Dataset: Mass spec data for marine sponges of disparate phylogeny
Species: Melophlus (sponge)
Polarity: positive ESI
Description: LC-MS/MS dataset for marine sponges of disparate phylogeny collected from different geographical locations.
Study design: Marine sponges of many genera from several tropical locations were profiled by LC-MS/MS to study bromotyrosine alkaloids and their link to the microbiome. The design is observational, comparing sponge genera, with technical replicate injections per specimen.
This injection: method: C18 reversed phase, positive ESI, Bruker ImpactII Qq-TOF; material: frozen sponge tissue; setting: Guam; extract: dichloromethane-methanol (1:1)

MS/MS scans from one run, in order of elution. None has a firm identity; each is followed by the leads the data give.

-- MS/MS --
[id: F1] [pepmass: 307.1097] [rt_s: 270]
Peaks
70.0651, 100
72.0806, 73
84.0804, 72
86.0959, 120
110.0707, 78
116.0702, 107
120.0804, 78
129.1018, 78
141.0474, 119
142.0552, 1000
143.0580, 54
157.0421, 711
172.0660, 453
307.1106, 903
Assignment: Tentative formulas, best first: C15H19N2O3S+, score 0.66. Top candidate: [M+H]+ of C15H18N2O3S. If C15H19N2O3S+: peaks explained: 157.0421 C6H9N2OS+, 141.0474 C6H9N2S+, 129.1018 C6H13N2O+, 120.0804 C8H10N+, 116.0702 C5H10NO2+, 86.0959 C5H12N+, 84.0804 C5H10N+, 72.0806 C4H10N+, 70.0651 C4H8N+.

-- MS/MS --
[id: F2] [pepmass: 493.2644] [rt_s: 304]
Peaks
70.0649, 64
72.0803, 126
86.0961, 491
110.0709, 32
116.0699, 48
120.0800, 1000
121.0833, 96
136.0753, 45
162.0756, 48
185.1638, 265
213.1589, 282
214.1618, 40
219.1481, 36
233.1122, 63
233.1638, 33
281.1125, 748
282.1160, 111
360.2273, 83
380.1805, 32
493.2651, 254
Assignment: By mass alone: 120.0800 C8H10N+, 86.0961 C5H12N+, 72.0803 C4H10N+, 70.0649 C4H8N+. Often a marker: 120.0800 (phenylalanine immonium), 86.0961 (leucine or isoleucine immonium); isomers are possible.

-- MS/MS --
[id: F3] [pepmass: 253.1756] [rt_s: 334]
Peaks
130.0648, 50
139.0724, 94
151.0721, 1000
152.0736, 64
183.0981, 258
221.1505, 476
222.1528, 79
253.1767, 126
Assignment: Mass differences fit CH4O to 221.1505.

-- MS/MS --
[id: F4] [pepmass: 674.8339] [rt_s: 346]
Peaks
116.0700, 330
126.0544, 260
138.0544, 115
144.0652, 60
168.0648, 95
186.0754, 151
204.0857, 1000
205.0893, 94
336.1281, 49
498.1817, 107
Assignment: By mass alone: 144.0652 C6H10NO3+, 116.0700 C5H10NO2+.

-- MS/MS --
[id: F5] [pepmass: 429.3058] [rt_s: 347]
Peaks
72.0805, 155 C4H10N+
86.0961, 763 C5H12N+
87.0993, 49
120.0801, 52 C8H10N+
143.1166, 50 C7H15N2O+
146.1173, 411 C7H16NO2+
147.1201, 50
157.1327, 48 C8H17N2O+
185.1640, 459 C10H21N2O+
186.1672, 58
205.0962, 46 C11H13N2O2+
213.1588, 598 C11H21N2O2+
214.1618, 98
217.1540, 1000 C10H21N2O3+
218.1575, 105
227.1734, 46 C12H23N2O2+
243.1691, 48 C12H23N2O3+
284.1961, 336 C14H26N3O3+
285.2001, 77
316.2236, 46
429.3073, 264 C21H41N4O5+ precursor
Assignment: Ion C21H41N4O5+, likely [M+H]+ of C21H40N4O5; structure open. Likely class: Polypeptides.

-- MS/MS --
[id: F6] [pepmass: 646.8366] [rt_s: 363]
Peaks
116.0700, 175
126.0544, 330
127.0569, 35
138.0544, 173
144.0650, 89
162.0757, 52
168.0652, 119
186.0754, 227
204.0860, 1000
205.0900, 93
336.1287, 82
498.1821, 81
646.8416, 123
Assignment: By mass alone: 144.0650 C6H10NO3+, 116.0700 C5H10NO2+.

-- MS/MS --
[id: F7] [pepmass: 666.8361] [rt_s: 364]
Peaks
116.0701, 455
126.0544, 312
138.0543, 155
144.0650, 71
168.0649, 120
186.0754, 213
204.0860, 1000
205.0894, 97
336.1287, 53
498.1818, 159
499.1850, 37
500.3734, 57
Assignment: By mass alone: 144.0650 C6H10NO3+, 116.0701 C5H10NO2+.

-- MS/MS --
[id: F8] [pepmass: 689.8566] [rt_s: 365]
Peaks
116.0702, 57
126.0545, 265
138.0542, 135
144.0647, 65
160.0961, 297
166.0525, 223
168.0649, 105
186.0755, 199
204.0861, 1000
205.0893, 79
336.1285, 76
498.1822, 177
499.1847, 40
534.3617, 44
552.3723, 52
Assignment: By mass alone: 144.0647 C6H10NO3+, 116.0702 C5H10NO2+.

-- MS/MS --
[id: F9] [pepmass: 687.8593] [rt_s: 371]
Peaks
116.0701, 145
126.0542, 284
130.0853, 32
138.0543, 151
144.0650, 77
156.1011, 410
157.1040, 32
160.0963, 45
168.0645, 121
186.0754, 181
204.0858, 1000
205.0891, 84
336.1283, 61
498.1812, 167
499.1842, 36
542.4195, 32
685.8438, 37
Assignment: By mass alone: 144.0650 C6H10NO3+, 116.0701 C5H10NO2+.

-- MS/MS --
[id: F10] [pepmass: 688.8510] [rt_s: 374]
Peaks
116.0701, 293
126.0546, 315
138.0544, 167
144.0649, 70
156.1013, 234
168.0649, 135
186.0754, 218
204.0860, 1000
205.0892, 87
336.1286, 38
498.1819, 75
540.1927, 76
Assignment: By mass alone: 144.0649 C6H10NO3+, 116.0701 C5H10NO2+.

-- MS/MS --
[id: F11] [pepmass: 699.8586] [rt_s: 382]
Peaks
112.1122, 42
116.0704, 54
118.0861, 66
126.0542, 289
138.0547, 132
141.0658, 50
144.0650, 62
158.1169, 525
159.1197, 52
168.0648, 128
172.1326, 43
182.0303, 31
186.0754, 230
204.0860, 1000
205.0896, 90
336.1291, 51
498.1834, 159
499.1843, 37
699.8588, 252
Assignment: By mass alone: 144.0650 C6H10NO3+, 118.0861 C5H12NO2+, 116.0704 C5H10NO2+.

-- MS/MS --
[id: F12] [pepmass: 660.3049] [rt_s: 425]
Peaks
84.0444, 38
97.0280, 43 C5H5O2+
126.0543, 316 C6H8NO2+
127.0378, 41 C6H7O3+
138.0543, 143 C7H8NO2+
144.0650, 81 C6H10NO3+
168.0648, 124 C8H10NO3+
186.0751, 200 C8H12NO4+
187.0595, 30
204.0859, 1000 C8H14NO5+
205.0703, 70 C8H13O6+
205.0895, 93
336.1281, 79 C13H22NO9+
498.1826, 77 C19H32NO14+
657.3068, 37
Assignment: Ion formula probably C27H50NO17+. Likely class: Organooxygen compounds.

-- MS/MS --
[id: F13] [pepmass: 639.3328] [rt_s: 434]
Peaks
97.0284, 31
126.0546, 296 C6H8NO2+
138.0544, 158 C7H8NO2+
144.0650, 77 C6H10NO3+
168.0652, 136 C8H10NO3+
186.0757, 213 C8H12NO4+
204.0862, 1000 C8H14NO5+
205.0895, 73
336.1289, 194 C13H22NO9+
432.1503, 34
498.1822, 66 C19H32NO14+
Assignment: Ion formula probably C28H51N2O14+.

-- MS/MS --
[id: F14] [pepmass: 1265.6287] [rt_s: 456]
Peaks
126.0543, 71 C6H8NO2+
138.0549, 47 C7H8NO2+
168.0645, 70 C8H10NO3+
186.0752, 106 C8H12NO4+
204.0855, 1000 C8H14NO5+
205.0893, 76
300.1064, 44
336.1281, 218
337.1301, 35
432.1497, 32
498.1808, 460
499.1838, 72
594.2022, 82
630.2230, 74
Assignment: Ion formula probably C61H98N2NaO24+. Another ion of the same compound would help confirm this.

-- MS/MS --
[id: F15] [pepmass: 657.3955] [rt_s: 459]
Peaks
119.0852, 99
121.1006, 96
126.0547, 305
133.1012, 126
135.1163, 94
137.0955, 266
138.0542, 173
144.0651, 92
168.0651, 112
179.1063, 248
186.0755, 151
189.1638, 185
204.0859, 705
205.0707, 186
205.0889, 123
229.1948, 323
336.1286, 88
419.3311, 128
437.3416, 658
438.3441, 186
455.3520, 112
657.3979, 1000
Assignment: Tentative formulas, best first: C33H57N2O11+, score 0.10. By mass alone: 144.0651 C6H10NO3+, 135.1163 C10H15+, 133.1012 C10H13+, 121.1006 C9H13+, 119.0852 C9H11+.
